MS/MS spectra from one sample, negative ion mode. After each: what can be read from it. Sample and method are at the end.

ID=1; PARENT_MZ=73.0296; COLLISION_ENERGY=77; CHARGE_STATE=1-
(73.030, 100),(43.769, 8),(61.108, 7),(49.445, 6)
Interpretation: Composition C3H5O2-; not identified further. This scan alone may not settle the call. tR 651 s.

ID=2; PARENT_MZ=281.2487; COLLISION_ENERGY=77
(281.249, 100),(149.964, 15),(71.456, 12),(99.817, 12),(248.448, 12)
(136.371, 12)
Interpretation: Composition C18H33O2-; not identified further. This scan alone may not settle the call. tR 651 s.

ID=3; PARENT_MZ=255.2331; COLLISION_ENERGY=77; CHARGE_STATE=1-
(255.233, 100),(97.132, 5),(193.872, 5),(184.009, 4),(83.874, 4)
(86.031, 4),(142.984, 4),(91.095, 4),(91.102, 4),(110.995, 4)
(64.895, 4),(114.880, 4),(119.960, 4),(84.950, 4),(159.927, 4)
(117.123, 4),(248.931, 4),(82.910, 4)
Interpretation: Ion formula probably C16H31O2-. tR 652 s.

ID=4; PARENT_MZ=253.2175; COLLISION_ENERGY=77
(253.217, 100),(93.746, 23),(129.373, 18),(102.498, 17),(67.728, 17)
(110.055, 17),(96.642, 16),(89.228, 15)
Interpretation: Ion formula probably C16H29O2-. This scan alone may not settle the call. Some main peaks are unassigned, so the spectrum may be mixed. tR 652 s.

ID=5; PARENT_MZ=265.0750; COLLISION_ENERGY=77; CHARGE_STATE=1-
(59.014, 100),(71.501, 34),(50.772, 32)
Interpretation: Ion formula probably C10H17O6S-. This scan alone may not settle the call. tR 653 s.
Annotated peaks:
  59.014 C2H3O2-

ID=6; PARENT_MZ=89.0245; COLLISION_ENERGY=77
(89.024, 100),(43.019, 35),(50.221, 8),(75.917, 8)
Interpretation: Composition C3H5O3-; not identified further. This scan alone may not settle the call. tR 653 s.
Annotated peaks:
  43.019 C2H3O- loss of CH2O2
  89.024 C3H5O3- (precursor)

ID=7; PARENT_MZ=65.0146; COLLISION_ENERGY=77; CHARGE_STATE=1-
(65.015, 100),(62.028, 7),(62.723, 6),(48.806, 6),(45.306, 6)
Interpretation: Composition C3HN2-; not identified further. This scan alone may not settle the call. tR 653 s.

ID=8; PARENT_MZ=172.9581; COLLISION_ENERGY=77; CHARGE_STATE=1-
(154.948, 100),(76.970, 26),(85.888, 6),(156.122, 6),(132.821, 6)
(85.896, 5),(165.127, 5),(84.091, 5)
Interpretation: Ion formula probably C2H5O5S2-. This scan alone may not settle the call. tR 653 s.
Annotated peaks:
  76.970 CHO2S- loss of CH4O3S
  154.948 C2H3O4S2- loss of H2O

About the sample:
Mass spectrometer: Thermo Orbitrap Exploris 240
Sample: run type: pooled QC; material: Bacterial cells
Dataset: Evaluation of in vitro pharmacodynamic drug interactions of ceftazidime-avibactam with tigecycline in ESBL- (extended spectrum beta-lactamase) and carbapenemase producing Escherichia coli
